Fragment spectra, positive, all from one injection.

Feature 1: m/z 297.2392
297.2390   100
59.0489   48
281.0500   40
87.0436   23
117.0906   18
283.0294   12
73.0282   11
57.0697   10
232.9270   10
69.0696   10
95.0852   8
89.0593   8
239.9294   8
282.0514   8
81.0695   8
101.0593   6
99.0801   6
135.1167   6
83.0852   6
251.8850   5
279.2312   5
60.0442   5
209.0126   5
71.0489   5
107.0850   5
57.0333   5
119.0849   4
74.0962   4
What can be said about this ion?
Likely 2-(2-dodecoxyethoxy)ethanol, CCCCCCCCCCCCOCCOCCO or a close isomer (C16H34O3, [M+Na]+). Class: Organooxygen compounds. Another ion of the same compound would help confirm this. Estimated probability 0.72. Retention 1967 s.
Annotated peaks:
m/z 57.0333 C3H5O+
m/z 57.0697 C4H9+
m/z 59.0489 C3H7O+
m/z 69.0696 C5H9+
m/z 71.0489 C4H7O+
m/z 73.0282 C3H5O2+
m/z 81.0695 C6H9+
m/z 83.0852 C6H11+
m/z 87.0436 C4H7O2+
m/z 95.0852 C7H11+
m/z 99.0801 C6H11O+
m/z 101.0593 C5H9O2+
m/z 107.0850 C8H11+
m/z 117.0906 C6H13O2+
m/z 135.1167 C10H15+
m/z 297.2390 C16H34NaO3+ precursor

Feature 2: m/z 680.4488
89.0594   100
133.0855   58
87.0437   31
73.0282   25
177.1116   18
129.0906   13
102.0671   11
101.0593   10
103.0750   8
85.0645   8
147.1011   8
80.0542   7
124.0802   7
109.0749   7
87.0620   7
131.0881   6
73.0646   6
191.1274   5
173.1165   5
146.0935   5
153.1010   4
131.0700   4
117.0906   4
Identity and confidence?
Small ions: 147.1011 C7H15O3+, 129.0906 C7H13O2+, 103.0750 C5H11O2+, 101.0593 C5H9O2+, 89.0594 C4H9O2+, 87.0437 C4H7O2+, 85.0645 C5H9O+, 73.0646 C4H9O+, 73.0282 C3H5O2+. Often a marker: 89.0594 (polyethylene glycol unit); isomers are possible. Tentative formulas, best first: C34H67NO10P+ (82% of fragment height). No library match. Retention 1968 s.

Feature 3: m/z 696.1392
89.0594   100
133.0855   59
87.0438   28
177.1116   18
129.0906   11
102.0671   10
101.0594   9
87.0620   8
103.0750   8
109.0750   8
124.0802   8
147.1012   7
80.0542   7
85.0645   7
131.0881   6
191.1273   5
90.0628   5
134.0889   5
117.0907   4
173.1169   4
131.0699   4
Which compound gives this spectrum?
Small ions: 147.1012 C7H15O3+, 129.0906 C7H13O2+, 103.0750 C5H11O2+, 101.0594 C5H9O2+, 89.0594 C4H9O2+, 87.0438 C4H7O2+, 85.0645 C5H9O+. Often a marker: 89.0594 (polyethylene glycol unit); isomers are possible. Tentative formulas, best first: C29H30NO19+ (74% of fragment height). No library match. Retention 1969 s.

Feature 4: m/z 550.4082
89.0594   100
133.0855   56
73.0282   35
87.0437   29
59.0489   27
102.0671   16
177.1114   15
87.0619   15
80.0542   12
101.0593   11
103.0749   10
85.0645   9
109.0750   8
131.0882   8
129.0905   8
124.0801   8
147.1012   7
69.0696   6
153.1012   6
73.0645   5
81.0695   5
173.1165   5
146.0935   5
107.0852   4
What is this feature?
Small ions: 153.1012 C8H13N2O+, 147.1012 C7H15O3+, 129.0905 C7H13O2+, 103.0749 C5H11O2+, 101.0593 C5H9O2+, 89.0594 C4H9O2+, 87.0437 C4H7O2+, 85.0645 C5H9O+, 81.0695 C6H9+, 73.0645 C4H9O+, 73.0282 C3H5O2+, 69.0696 C5H9+, 59.0489 C3H7O+. Often a marker: 89.0594 (polyethylene glycol unit); isomers are possible. No confident formula. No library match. Retention 1971 s.

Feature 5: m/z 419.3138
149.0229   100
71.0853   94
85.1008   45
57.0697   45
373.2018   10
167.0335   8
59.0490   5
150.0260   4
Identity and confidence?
Tentative formulas, best first: C26H43O4+ (77% of fragment height). Under C26H43O4+: peaks explained: 167.0335 C8H7O4+, 149.0229 C8H5O3+, 85.1008 C6H13+, 71.0853 C5H11+, 59.0490 C3H7O+, 57.0697 C4H9+. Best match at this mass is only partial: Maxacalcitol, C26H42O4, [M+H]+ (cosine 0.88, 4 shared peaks). Retention 1971 s.

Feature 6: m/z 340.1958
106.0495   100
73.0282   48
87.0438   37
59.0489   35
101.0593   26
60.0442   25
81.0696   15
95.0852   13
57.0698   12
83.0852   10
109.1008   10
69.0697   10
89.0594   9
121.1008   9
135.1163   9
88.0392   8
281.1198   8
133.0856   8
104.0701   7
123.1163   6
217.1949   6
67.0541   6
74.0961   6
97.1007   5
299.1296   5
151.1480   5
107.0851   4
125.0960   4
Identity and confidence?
Tentative formulas, best first: C14H30NO8+ (97% of fragment height). Under C14H30NO8+: fragments: 151.1480 C11H19+, 135.1163 C10H15+, 125.0960 C8H13O+, 123.1163 C9H15+, 121.1008 C9H13+, 109.1008 C8H13+, 107.0851 C8H11+, 101.0593 C5H9O2+, 97.1007 C7H13+, 95.0852 C7H11+, 89.0594 C4H9O2+, 87.0438 C4H7O2+, 83.0852 C6H11+, 81.0696 C6H9+, 73.0282 C3H5O2+, 69.0697 C5H9+, 67.0541 C5H7+, 59.0489 C3H7O+, 57.0698 C4H9+. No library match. Retention 1972 s.

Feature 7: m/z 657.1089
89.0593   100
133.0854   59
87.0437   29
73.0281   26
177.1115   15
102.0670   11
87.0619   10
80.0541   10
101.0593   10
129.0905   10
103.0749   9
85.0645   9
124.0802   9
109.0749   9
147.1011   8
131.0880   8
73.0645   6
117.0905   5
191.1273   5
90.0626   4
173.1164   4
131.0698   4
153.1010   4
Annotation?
Small ions: 147.1011 C7H15O3+, 129.0905 C7H13O2+, 117.0905 C6H13O2+, 103.0749 C5H11O2+, 101.0593 C5H9O2+, 89.0593 C4H9O2+, 87.0437 C4H7O2+, 85.0645 C5H9O+, 73.0645 C4H9O+, 73.0281 C3H5O2+. Often a marker: 89.0593 (polyethylene glycol unit); isomers are possible. Tentative formulas, best first: C18H29N2O24+ (77% of fragment height). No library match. Retention 1973 s.

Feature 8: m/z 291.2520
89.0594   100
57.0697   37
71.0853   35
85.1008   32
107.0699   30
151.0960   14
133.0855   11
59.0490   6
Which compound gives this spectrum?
[M+H]+ of C16H34O4; a weak lead is 2-[2-(2-decoxyethoxy)ethoxy]ethanol, CCCCCCCCCCOCCOCCOCCO or something close to it. Class: Organooxygen compounds. Estimated probability 0.55. Retention 1974 s.
Annotated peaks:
m/z 57.0697 C4H9+
m/z 59.0490 C3H7O+
m/z 71.0853 C5H11+
m/z 85.1008 C6H13+
m/z 107.0699 C4H11O3+
m/z 151.0960 C6H15O4+
Possible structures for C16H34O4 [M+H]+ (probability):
2-[2-(2-decoxyethoxy)ethoxy]ethanol, CCCCCCCCCCOCCOCCOCCO 0.55
2-[2-(2-decan-2-yloxyethoxy)ethoxy]ethanol, CCCCCCCCC(C)OCCOCCOCCO 0.04
other 0.41

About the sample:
Organism: Archangium primigenium
MS platform: Orbitrap Fusion
Sample metadata: method: Orbitrap Fusion
Title: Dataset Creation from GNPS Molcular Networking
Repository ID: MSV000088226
